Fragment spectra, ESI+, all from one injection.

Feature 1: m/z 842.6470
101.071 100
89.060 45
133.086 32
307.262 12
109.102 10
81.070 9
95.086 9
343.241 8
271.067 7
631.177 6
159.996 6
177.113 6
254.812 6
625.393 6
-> By mass alone: 109.102 C8H13+, 101.071 C4H9N2O+, 95.086 C7H11+, 89.060 C4H9O2+, 81.070 C6H9+. tR 7.1 min.

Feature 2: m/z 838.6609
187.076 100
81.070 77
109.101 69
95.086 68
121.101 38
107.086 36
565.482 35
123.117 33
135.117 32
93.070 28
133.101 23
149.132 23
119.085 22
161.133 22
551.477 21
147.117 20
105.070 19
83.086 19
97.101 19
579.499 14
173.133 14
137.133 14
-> By mass alone: 173.133 C13H17+, 161.133 C12H17+, 149.132 C11H17+, 147.117 C11H15+, 137.133 C10H17+, 135.117 C10H15+, 133.101 C10H13+, 123.117 C9H15+, 121.101 C9H13+, 119.085 C9H11+, 109.101 C8H13+, 107.086 C8H11+, 105.070 C8H9+, 97.101 C7H13+, 95.086 C7H11+, 93.070 C7H9+, 83.086 C6H11+, 81.070 C6H9+. tR 7.1 min.

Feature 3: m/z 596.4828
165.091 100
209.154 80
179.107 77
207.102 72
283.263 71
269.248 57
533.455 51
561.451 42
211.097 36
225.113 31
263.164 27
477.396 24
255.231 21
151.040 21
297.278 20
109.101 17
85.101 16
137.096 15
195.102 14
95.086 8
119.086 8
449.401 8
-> By mass alone: 119.086 C9H11+, 109.101 C8H13+, 95.086 C7H11+, 85.101 C6H13+. tR 7.0 min.

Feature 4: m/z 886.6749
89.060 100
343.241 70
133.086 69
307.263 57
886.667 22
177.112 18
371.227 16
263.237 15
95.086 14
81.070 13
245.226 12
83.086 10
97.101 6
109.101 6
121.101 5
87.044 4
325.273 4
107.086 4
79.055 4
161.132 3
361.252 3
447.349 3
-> By mass alone: 121.101 C9H13+, 109.101 C8H13+, 97.101 C7H13+, 95.086 C7H11+, 89.060 C4H9O2+, 83.086 C6H11+, 81.070 C6H9+. tR 7.0 min.

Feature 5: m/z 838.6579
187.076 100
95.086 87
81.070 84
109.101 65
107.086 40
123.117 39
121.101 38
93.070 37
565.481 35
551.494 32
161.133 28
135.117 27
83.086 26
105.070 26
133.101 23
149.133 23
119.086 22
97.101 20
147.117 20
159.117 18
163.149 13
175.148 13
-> By mass alone: 163.149 C12H19+, 161.133 C12H17+, 159.117 C12H15+, 149.133 C11H17+, 147.117 C11H15+, 135.117 C10H15+, 133.101 C10H13+, 123.117 C9H15+, 121.101 C9H13+, 119.086 C9H11+, 109.101 C8H13+, 107.086 C8H11+, 105.070 C8H9+, 97.101 C7H13+, 95.086 C7H11+, 93.070 C7H9+, 83.086 C6H11+, 81.070 C6H9+. tR 7.0 min.

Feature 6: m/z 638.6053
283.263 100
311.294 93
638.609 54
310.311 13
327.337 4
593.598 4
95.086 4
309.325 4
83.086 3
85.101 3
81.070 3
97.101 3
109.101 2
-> The ion is C40H80NO4+. This scan alone may not settle the call. (p = 0.92). tR 7.0 min.
Peak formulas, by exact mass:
95.086: C7H11+
283.263: C18H35O2+
310.311: C20H40NO+
311.294: C20H39O2+
638.609: C40H80NO4+ (precursor)

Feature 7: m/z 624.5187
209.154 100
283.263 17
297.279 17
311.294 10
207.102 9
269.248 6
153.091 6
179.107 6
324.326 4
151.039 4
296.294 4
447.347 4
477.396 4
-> Tentative formulas, best first: C37H70NO6+, score 0.54. The first would be C37H66O6 as [M+NH4]+. If C37H70NO6+: fragments: 324.326 C21H42NO+, 311.294 C20H39O2+, 297.279 C19H37O2+, 283.263 C18H35O2+, 269.248 C17H33O2+, 209.154 C13H21O2+, 207.102 C12H15O3+, 179.107 C11H15O2+, 153.091 C9H13O2+. tR 7.0 min.

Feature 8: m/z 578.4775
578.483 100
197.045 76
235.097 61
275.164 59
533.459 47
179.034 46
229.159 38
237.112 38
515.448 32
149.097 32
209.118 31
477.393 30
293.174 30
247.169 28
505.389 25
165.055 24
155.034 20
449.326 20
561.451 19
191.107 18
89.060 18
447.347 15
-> Neutral losses: NH3 to 561.451. By mass alone: 149.097 C10H13O+, 89.060 C4H9O2+. tR 7.0 min.

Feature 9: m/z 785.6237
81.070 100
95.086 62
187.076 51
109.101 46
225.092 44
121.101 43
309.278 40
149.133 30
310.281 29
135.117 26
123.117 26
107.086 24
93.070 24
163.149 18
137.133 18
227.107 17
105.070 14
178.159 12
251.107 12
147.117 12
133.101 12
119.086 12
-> [M+H]+ of C56H80O2; a weak lead is menaquinone-9, CC(C)=CCCC(C)=CCCC(C)=CCCC(C)=CCCC(C)=CCCC(C)=CCCC(C)=CCCC(C)=CCCC(C)=CCC1=C(C)C(=O)c2ccccc2C1=O or something close to it. (p = 0.51). tR 7.0 min.
Peak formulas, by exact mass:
81.070: C6H9+
93.070: C7H9+
95.086: C7H11+
105.070: C8H9+
107.086: C8H11+
109.101: C8H13+
119.086: C9H11+
121.101: C9H13+
123.117: C9H15+
133.101: C10H13+
135.117: C10H15+
137.133: C10H17+
147.117: C11H15+
149.133: C11H17+
163.149: C12H19+
187.076: C12H11O2+
225.092: C15H13O2+
227.107: C15H15O2+
251.107: C17H15O2+
309.278: C20H37O2+
Possible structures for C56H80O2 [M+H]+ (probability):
menaquinone-9, CC(C)=CCCC(C)=CCCC(C)=CCCC(C)=CCCC(C)=CCCC(C)=CCCC(C)=CCCC(C)=CCCC(C)=CCC1=C(C)C(=O)c2ccccc2C1=O 39%
not listed 61%

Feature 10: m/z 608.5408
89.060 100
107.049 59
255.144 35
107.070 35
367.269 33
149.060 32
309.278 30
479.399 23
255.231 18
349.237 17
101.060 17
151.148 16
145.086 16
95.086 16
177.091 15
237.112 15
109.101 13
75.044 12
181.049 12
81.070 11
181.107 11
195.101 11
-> By mass alone: 151.148 C11H19+, 145.086 C7H13O3+, 109.101 C8H13+, 107.070 C4H11O3+, 95.086 C7H11+, 89.060 C4H9O2+, 81.070 C6H9+, 75.044 C3H7O2+. tR 7.1 min.

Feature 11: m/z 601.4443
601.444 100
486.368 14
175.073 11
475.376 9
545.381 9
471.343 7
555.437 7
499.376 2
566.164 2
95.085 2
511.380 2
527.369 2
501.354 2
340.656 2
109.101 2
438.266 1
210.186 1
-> Tentative composition C35H62NaO6+. (p = 0.60). tR 6.9 min.
Peak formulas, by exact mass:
95.085: C7H11+
109.101: C8H13+
175.073: C9H12NaO2+
471.343: C28H48NaO4+ (C7H14O2 lost)
486.368: C29H51NaO4+•
501.354: C29H50NaO5+ (C6H12O lost)
527.369: C31H52NaO5+ (C4H10O lost)
545.381: C31H54NaO6+ (C4H8 lost)
555.437: C34H60NaO4+ (CH2O2 lost)
601.444: C35H62NaO6+ (precursor)

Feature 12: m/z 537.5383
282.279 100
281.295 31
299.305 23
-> [M+H]+ of C34H68N2O2; probably N-[2-(hexadecanoylamino)ethyl]hexadecanamide, CCCCCCCCCCCCCCCC(=O)NCCNC(=O)CCCCCCCCCCCCCCC or a near isomer. (p = 0.73). tR 7.1 min.
Peak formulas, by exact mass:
281.295: C18H37N2+
282.279: C18H36NO+
299.305: C18H39N2O+
Possible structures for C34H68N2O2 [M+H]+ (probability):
N-[2-(hexadecanoylamino)ethyl]hexadecanamide, CCCCCCCCCCCCCCCC(=O)NCCNC(=O)CCCCCCCCCCCCCCC 73%
2-hexyl-N-[2-(2-hexyldecanoylamino)ethyl]decanamide, CCCCCCCCC(CCCCCC)C(=O)NCCNC(=O)C(CCCCCC)CCCCCCCC 4%
not listed 23%

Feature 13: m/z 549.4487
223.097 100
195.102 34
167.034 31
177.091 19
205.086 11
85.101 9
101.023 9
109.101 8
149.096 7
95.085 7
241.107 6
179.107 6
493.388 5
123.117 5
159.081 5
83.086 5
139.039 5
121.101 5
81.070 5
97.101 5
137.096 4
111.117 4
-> Tentative composition C34H61O5+. This ion alone may not settle the call. (p = 0.72). tR 7.0 min.
Peak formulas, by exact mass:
81.070: C6H9+
83.086: C6H11+
85.101: C6H13+
95.085: C7H11+
97.101: C7H13+
101.023: C4H5O3+
109.101: C8H13+
111.117: C8H15+
121.101: C9H13+
123.117: C9H15+
137.096: C9H13O+
139.039: C7H7O3+
149.096: C10H13O+
159.081: C11H11O+
167.034: C8H7O4+
177.091: C11H13O2+
179.107: C11H15O2+
195.102: C11H15O3+
205.086: C12H13O3+
223.097: C12H15O4+
241.107: C12H17O5+
493.388: C30H53O5+ (C4H8 lost)

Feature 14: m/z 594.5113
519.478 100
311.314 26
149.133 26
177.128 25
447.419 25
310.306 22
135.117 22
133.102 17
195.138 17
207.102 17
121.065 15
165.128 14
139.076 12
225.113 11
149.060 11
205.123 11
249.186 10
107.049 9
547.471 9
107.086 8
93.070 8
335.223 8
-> Neutral losses: C2H5NO2 to 519.478. By mass alone: 149.133 C11H17+, 135.117 C10H15+, 133.102 C10H13+, 107.086 C8H11+, 93.070 C7H9+. Tentative formulas, best first: C36H68NO5+, score 0.47. tR 6.8 min.

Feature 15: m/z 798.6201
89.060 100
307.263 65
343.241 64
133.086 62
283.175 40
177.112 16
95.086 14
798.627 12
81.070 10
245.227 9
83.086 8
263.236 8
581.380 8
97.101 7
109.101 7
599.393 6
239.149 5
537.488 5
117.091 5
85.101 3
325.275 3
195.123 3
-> By mass alone: 109.101 C8H13+, 97.101 C7H13+, 95.086 C7H11+, 89.060 C4H9O2+, 83.086 C6H11+, 81.070 C6H9+. tR 7.1 min.

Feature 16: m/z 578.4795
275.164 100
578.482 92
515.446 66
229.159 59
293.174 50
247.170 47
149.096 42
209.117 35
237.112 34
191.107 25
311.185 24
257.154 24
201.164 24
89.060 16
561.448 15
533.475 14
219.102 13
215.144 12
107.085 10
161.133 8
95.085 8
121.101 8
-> Likely formula C35H60O5 ([M+NH4]+, ion C35H64NO5+). (p = 0.89). tR 6.9 min.
Peak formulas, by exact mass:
95.085: C7H11+
107.085: C8H11+
121.101: C9H13+
149.096: C10H13O+
161.133: C12H17+
191.107: C12H15O2+
201.164: C15H21+
209.117: C12H17O3+
215.144: C15H19O+
219.102: C13H15O3+
229.159: C16H21O+
237.112: C13H17O4+
247.170: C16H23O2+
257.154: C17H21O2+
275.164: C17H23O3+
293.174: C17H25O4+
311.185: C17H27O5+
515.446: C34H59O3+ (CH5NO2 lost)
578.482: C35H64NO5+ (precursor)

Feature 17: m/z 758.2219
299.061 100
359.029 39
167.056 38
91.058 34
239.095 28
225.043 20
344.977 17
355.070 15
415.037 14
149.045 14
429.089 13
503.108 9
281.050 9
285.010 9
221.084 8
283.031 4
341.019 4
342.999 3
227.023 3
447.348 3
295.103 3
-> Reads as siloxane background ion. (p = 0.95). tR 6.9 min.

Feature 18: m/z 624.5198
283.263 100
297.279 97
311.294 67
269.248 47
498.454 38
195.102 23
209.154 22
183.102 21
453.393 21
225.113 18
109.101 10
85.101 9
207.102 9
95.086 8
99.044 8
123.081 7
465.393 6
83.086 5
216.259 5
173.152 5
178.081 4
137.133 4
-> Tentative formulas, best first: C37H70NO6+, score 0.84. The first would be C37H66O6 as [M+NH4]+. If C37H70NO6+: fragment formulas: 498.454 C30H60NO4+, 465.393 C29H53O4+, 453.393 C28H53O4+, 311.294 C20H39O2+, 297.279 C19H37O2+, 283.263 C18H35O2+, 269.248 C17H33O2+, 225.113 C12H17O4+, 209.154 C13H21O2+, 207.102 C12H15O3+, 195.102 C11H15O3+, 183.102 C10H15O3+, 137.133 C10H17+, 123.081 C8H11O+, 109.101 C8H13+, 99.044 C5H7O2+, 95.086 C7H11+, 85.101 C6H13+, 83.086 C6H11+. tR 7.1 min.

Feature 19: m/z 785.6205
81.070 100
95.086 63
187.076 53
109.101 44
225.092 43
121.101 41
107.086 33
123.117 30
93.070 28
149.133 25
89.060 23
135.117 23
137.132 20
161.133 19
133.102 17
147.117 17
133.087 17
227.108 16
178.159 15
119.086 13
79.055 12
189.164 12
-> [M+H]+ of C56H80O2; a weak lead is menaquinone-9, CC(C)=CCCC(C)=CCCC(C)=CCCC(C)=CCCC(C)=CCCC(C)=CCCC(C)=CCCC(C)=CCCC(C)=CCC1=C(C)C(=O)c2ccccc2C1=O or something close to it. (p = 0.51). tR 6.8 min.
Peak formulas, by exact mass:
79.055: C6H7+
81.070: C6H9+
93.070: C7H9+
95.086: C7H11+
107.086: C8H11+
109.101: C8H13+
119.086: C9H11+
121.101: C9H13+
123.117: C9H15+
133.102: C10H13+
135.117: C10H15+
137.132: C10H17+
147.117: C11H15+
149.133: C11H17+
161.133: C12H17+
187.076: C12H11O2+
189.164: C14H21+
225.092: C15H13O2+
227.108: C15H15O2+
Possible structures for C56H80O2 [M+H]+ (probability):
menaquinone-9, CC(C)=CCCC(C)=CCCC(C)=CCCC(C)=CCCC(C)=CCCC(C)=CCCC(C)=CCCC(C)=CCCC(C)=CCC1=C(C)C(=O)c2ccccc2C1=O 39%
not listed 61%

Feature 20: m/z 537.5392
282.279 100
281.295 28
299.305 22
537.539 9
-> [M+H]+ of C34H68N2O2; probably N-[2-(hexadecanoylamino)ethyl]hexadecanamide, CCCCCCCCCCCCCCCC(=O)NCCNC(=O)CCCCCCCCCCCCCCC or a near isomer. (p = 0.73). tR 7.0 min.
Peak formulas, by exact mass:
281.295: C18H37N2+
282.279: C18H36NO+
299.305: C18H39N2O+
537.539: C34H69N2O2+ (precursor)
Possible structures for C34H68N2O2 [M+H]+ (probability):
N-[2-(hexadecanoylamino)ethyl]hexadecanamide, CCCCCCCCCCCCCCCC(=O)NCCNC(=O)CCCCCCCCCCCCCCC 73%
2-hexyl-N-[2-(2-hexyldecanoylamino)ethyl]decanamide, CCCCCCCCC(CCCCCC)C(=O)NCCNC(=O)C(CCCCCC)CCCCCCCC 4%
not listed 23%

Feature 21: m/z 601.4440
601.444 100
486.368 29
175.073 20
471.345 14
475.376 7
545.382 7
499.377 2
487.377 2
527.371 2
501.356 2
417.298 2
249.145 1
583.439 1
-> Tentative composition C35H62NaO6+. (p = 0.60). tR 6.9 min.
Peak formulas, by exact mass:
175.073: C9H12NaO2+
417.298: C24H42NaO4+ (C11H20O2 lost)
471.345: C28H48NaO4+ (C7H14O2 lost)
486.368: C29H51NaO4+•
501.356: C29H50NaO5+ (C6H12O lost)
527.371: C31H52NaO5+ (C4H10O lost)
545.382: C31H54NaO6+ (C4H8 lost)
601.444: C35H62NaO6+ (precursor)

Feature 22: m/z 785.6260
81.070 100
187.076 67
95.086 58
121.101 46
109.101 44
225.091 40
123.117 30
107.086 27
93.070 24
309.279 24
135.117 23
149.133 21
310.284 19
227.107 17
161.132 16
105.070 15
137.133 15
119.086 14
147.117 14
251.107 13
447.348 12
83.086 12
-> [M+H]+ of C56H80O2; a weak lead is menaquinone-9, CC(C)=CCCC(C)=CCCC(C)=CCCC(C)=CCCC(C)=CCCC(C)=CCCC(C)=CCCC(C)=CCCC(C)=CCC1=C(C)C(=O)c2ccccc2C1=O or something close to it. (p = 0.51). tR 6.9 min.
Peak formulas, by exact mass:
81.070: C6H9+
83.086: C6H11+
93.070: C7H9+
95.086: C7H11+
105.070: C8H9+
107.086: C8H11+
109.101: C8H13+
119.086: C9H11+
121.101: C9H13+
123.117: C9H15+
135.117: C10H15+
137.133: C10H17+
147.117: C11H15+
149.133: C11H17+
161.132: C12H17+
187.076: C12H11O2+
225.091: C15H13O2+
227.107: C15H15O2+
251.107: C17H15O2+
309.279: C20H37O2+
Possible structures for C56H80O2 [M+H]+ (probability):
menaquinone-9, CC(C)=CCCC(C)=CCCC(C)=CCCC(C)=CCCC(C)=CCCC(C)=CCCC(C)=CCCC(C)=CCCC(C)=CCC1=C(C)C(=O)c2ccccc2C1=O 39%
not listed 61%

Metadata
Source: Amycolatopsis
Instrument: Q-Exactive
Preparation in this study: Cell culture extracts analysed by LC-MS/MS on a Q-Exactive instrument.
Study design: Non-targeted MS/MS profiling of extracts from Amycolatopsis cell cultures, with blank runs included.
Run details: material: cell culture extract; method: Q-Exactive LC-MS/MS
Dataset: Amycolatopsis Extracts
